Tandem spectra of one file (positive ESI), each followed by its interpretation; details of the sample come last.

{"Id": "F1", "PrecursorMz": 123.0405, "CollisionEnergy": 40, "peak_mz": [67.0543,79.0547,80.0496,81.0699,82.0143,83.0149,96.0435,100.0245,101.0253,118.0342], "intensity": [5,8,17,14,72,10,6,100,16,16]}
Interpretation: Likely magnesium adduct ion: MgC4H7N2O+. Elutes at 6.1 min.

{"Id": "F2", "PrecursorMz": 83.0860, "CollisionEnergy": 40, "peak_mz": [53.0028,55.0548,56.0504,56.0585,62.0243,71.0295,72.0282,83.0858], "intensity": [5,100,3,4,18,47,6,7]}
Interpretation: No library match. Formula: undetermined. Neutral losses: C2H4 to 55.0548. Fragments with one fitting formula: 55.0548 C4H7+. The spectrum may be mixed. Elutes at 6.1 min.

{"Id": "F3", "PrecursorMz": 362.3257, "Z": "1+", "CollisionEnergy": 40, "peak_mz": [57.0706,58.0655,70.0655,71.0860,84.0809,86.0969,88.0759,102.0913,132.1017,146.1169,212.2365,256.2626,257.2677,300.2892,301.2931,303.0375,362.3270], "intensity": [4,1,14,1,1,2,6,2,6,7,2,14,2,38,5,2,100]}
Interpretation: Tentatively CCCCCCCCCCCCN(CCOCCO)CCOCCO or a related isomer (C20H43NO4, [M+H]+). Likely class: Organonitrogen compounds. Elutes at 6.1 min.
Ranked candidates for C20H43NO4 [M+H]+: CCCCCCCCCCCCN(CCOCCO)CCOCCO 56%; not listed 44%
Peak assignments: 57.0706 C4H9+; 70.0655 C4H8N+; 86.0969 C5H12N+; 88.0759 C4H10NO+; 102.0913 C5H12NO+; 132.1017 C6H14NO2+; 146.1169 C7H16NO2+; 300.2892 C18H38NO2+; 362.3270 C20H44NO4+ (precursor)

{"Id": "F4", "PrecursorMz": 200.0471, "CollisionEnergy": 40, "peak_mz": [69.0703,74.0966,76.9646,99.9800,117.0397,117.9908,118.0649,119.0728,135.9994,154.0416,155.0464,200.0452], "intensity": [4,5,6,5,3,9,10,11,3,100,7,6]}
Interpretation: Tentatively Fenclonine, NC(Cc1ccc(Cl)cc1)C(=O)O (C9H10ClNO2, [M+H]+). Elutes at 6.1 min.
Ranked candidates for C9H10ClNO2 [M+H]+: Fenclonine, NC(Cc1ccc(Cl)cc1)C(=O)O 54%; 2-Chloro-phenylalanine, NC(Cc1ccccc1Cl)C(=O)O 7%; 3-chloro-phenylalanine, NC(Cc1cccc(Cl)c1)C(=O)O 5%; not listed 34%
Peak assignments: 118.0649 C8H8N+; 119.0728 C8H9N+•; 154.0416 C8H9ClN+; 200.0452 C9H11ClNO2+ (precursor)

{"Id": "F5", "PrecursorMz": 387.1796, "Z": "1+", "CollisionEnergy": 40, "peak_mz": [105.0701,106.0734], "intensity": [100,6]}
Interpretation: Tentatively Cc1ccc(C2OC3COC(c4ccc(C)cc4)OC3C(C(O)CO)O2)cc1 (C22H26O6, [M+H]+). Elutes at 6.1 min.
Ranked candidates for C22H26O6 [M+H]+: Cc1ccc(C2OC3COC(c4ccc(C)cc4)OC3C(C(O)CO)O2)cc1 59%; not listed 41%
Peak assignments: 105.0701 C8H9+

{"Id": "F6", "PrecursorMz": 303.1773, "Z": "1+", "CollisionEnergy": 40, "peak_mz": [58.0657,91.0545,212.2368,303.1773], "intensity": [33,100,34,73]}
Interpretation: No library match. Formula: undetermined. Fragments with one fitting formula: 91.0545 C7H7+, 58.0657 C3H8N+. Elutes at 6.1 min.

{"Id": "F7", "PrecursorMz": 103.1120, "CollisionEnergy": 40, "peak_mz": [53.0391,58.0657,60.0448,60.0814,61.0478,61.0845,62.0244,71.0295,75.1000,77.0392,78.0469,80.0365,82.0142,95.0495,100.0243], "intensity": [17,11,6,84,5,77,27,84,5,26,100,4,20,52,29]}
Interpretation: Ion formula probably C6H15O+. This ion alone may not settle the call. Some main peaks are unassigned, so the spectrum may be mixed. The spectrum may be mixed. Elutes at 6.1 min.

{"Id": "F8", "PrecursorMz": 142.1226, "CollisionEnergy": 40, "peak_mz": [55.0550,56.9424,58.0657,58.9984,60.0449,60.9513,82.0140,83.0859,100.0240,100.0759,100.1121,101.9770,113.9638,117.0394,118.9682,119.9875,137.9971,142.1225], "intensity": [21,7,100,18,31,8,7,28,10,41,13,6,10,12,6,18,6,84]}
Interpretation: Ion formula probably C8H16NO+. This spectrum alone may not be enough to confirm it. The spectrum may be mixed. Elutes at 6.1 min.
Ranked candidates for C8H15NO [M+H]+: 4,4,6-trimethyl-2-methylidene-1,3-oxazinane, C=C1NC(C)(C)CC(C)O1 12%; N-hex-5-en-3-ylacetamide, C=CCC(CC)NC(C)=O 3%; not listed 85%
Peak assignments: 55.0550 C4H7+; 58.0657 C3H8N+; 60.0449 C2H6NO+; 83.0859 C6H11+; 100.0759 C5H10NO+; 100.1121 C6H14N+; 142.1225 C8H16NO+ (precursor)

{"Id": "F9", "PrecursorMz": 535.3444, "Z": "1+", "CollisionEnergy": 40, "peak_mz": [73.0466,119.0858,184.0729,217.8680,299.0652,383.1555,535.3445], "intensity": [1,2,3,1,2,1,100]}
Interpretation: Likely siloxane background ion. This scan alone may not settle the call. Elutes at 6.1 min.

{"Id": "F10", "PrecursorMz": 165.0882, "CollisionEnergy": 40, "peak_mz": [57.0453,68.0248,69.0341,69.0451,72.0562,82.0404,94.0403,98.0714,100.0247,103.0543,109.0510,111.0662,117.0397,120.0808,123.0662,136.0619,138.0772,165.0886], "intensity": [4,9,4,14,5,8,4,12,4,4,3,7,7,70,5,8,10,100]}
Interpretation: Ion formula probably C6H9N6+. This spectrum alone may not be enough to confirm it. Elutes at 6.1 min.

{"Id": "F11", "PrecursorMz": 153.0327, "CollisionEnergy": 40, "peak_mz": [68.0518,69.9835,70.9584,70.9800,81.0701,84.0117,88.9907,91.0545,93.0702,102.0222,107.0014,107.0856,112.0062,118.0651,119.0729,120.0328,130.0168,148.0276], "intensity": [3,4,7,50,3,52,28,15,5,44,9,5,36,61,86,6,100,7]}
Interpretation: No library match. Formula: undetermined. Fragments with one fitting formula: 118.0651 C8H8N+, 91.0545 C7H7+. Elutes at 6.1 min.

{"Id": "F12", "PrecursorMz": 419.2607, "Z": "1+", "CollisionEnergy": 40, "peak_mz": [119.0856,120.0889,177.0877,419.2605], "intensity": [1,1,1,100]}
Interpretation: Ion formula C19H40NaO8+; adduct and structure open. This ion alone may not settle the call. Elutes at 6.1 min.

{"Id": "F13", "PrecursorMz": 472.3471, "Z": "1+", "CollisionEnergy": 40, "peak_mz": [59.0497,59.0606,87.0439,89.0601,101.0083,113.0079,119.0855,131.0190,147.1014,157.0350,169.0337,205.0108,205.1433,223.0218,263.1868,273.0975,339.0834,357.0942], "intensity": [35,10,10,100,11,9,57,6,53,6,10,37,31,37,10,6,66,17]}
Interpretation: C22H50NO9+; most likely C22H46O9 as [M+NH4]+. No structure assigned. Likely class: Organooxygen compounds. This scan alone may not settle the call. Elutes at 6.1 min.
Peak assignments: 59.0497 C3H7O+; 87.0439 C4H7O2+; 89.0601 C4H9O2+; 113.0079 CH5O6+; 119.0855 C9H11+; 147.1014 C7H15O3+; 157.0350 C3H9O7+; 169.0337 C4H9O7+; 205.1433 C10H21O4+

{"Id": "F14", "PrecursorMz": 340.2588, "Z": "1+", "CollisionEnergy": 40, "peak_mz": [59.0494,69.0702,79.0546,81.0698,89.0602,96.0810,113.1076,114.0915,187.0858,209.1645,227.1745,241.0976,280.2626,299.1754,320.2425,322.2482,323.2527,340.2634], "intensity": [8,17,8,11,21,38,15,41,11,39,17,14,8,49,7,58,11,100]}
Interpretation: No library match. Formula: undetermined. Neutral losses: H2O to 322.2482. Fragments with one fitting formula: 114.0915 C6H12NO+, 113.1076 C6H13N2+, 96.0810 C6H10N+, 89.0602 C4H9O2+, 81.0698 C6H9+, 79.0546 C6H7+, 69.0702 C5H9+, 59.0494 C3H7O+. Elutes at 6.1 min.

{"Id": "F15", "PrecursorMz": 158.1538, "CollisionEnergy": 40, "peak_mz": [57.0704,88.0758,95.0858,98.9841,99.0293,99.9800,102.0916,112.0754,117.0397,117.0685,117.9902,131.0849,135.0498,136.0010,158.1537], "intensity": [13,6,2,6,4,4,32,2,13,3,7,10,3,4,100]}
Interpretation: Ion formula probably C9H20NO+. Elutes at 6.1 min.
Peak assignments: 57.0704 C4H9+; 88.0758 C4H10NO+; 95.0858 C7H11+; 102.0916 C5H12NO+; 158.1537 C9H20NO+ (precursor)

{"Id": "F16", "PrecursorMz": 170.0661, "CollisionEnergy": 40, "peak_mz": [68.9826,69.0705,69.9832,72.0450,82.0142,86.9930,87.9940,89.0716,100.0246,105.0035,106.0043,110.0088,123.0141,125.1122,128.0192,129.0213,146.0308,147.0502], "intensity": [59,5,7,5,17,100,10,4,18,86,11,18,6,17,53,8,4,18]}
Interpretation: Likely magnesium adduct ion: MgC6H12NO3+. Elutes at 6.1 min.

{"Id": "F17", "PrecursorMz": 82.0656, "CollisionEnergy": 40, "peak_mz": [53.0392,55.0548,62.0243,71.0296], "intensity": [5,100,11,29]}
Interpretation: Ion formula probably C5H8N+. Elutes at 6.1 min.
Peak assignments: 53.0392 C4H5+; 55.0548 C4H7+

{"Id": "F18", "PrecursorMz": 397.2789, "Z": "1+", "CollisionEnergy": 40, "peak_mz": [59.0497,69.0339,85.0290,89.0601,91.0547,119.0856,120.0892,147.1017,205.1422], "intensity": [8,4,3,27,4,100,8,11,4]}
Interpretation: C19H41O8+; most likely C19H40O8 as [M+H]+. No structure assigned. Likely class: Organooxygen compounds. This scan alone may not settle the call. The spectrum may be mixed. Elutes at 6.1 min.
Ranked candidates for C19H40O8 [M+H]+: CC(CO)OCC(C)OCC(C)OCC(C)OCC(C)OCCOCCO (in silico) 5%; COCC(O)COC(C)COC(C)COC(C)COC(C)COC(C)CO 5%; not listed 90%
Peak assignments: 59.0497 C3H7O+; 89.0601 C4H9O2+; 91.0547 C7H7+; 119.0856 C9H11+; 147.1017 C7H15O3+

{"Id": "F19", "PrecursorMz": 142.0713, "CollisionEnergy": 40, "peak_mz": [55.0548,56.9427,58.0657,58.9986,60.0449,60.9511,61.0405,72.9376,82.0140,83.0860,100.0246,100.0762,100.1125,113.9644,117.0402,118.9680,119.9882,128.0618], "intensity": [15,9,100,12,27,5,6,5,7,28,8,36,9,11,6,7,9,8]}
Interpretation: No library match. Formula: undetermined. The spectrum may be mixed. Elutes at 6.1 min.

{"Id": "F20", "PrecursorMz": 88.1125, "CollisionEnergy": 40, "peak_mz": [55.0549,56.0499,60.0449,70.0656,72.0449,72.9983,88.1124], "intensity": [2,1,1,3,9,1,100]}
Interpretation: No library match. Formula: undetermined. Elutes at 6.1 min.

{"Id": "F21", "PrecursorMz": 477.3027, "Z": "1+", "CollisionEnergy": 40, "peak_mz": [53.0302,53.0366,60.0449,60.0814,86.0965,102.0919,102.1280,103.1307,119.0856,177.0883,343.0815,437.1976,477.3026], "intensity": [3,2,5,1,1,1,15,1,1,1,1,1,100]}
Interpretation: Ion formula C22H46NaO9+; adduct and structure open. This ion alone may not settle the call. Elutes at 6.1 min.

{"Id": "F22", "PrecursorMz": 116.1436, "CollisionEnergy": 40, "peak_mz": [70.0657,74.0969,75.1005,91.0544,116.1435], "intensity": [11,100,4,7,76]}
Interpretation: C7H18N+; most likely C7H17N as [M+H]+. No structure assigned. Likely class: Organonitrogen compounds. Elutes at 6.1 min.
Ranked candidates for C7H17N [M+H]+: Butylisopropylamine, CCCCNC(C)C 17%; methanidyl(dipropyl)azanium, [CH2-][NH+](CCC)CCC 3%; not listed 80%
Peak assignments: 74.0969 C4H12N+; 116.1435 C7H18N+ (precursor)

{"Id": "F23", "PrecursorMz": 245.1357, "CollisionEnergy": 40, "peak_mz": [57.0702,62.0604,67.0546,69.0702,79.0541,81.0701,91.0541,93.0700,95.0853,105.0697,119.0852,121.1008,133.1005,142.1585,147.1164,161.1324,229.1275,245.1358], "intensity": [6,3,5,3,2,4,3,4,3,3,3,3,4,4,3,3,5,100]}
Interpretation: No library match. Formula: undetermined. Fragments with one fitting formula: 161.1324 C12H17+, 121.1008 C9H13+, 119.0852 C9H11+, 105.0697 C8H9+, 95.0853 C7H11+, 93.0700 C7H9+, 91.0541 C7H7+, 81.0701 C6H9+, 79.0541 C6H7+, 69.0702 C5H9+, 67.0546 C5H7+, 62.0604 C2H8NO+, 57.0702 C4H9+. Elutes at 6.1 min.

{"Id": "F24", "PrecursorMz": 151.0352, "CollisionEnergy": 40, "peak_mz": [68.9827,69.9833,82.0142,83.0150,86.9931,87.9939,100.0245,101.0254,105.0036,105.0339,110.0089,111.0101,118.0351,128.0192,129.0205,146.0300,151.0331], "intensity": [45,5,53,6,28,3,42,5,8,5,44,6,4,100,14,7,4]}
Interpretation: Likely magnesium adduct ion: MgC5H7N2O2+. Elutes at 6.1 min.

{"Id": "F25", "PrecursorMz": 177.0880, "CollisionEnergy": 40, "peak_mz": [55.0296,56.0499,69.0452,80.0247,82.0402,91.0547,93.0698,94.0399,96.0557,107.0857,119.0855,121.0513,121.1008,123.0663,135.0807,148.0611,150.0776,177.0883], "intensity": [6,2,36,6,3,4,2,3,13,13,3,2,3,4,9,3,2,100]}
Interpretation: C7H9N6+; most likely C7H8N6 as [M+H]+. No structure assigned. Elutes at 6.1 min.
Peak assignments: 55.0296 C2H3N2+; 56.0499 C3H6N+; 69.0452 C3H5N2+; 80.0247 C3H2N3+; 82.0402 C3H4N3+; 94.0399 C4H4N3+; 96.0557 C4H6N3+; 121.0513 C5H5N4+; 123.0663 C5H7N4+; 148.0611 C6H6N5+; 150.0776 C6H8N5+; 177.0883 C7H9N6+ (precursor)

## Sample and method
Organism or sample type: Homo sapiens
Acquired on: Thermo Orbitrap Exploris 120
Run details: material: whole blood; method: positive ion mode, C18; chromatography: Reversed phase; ACQUITY UPLC BEH C18 (100 x 2.1mm,1.7um)
Project: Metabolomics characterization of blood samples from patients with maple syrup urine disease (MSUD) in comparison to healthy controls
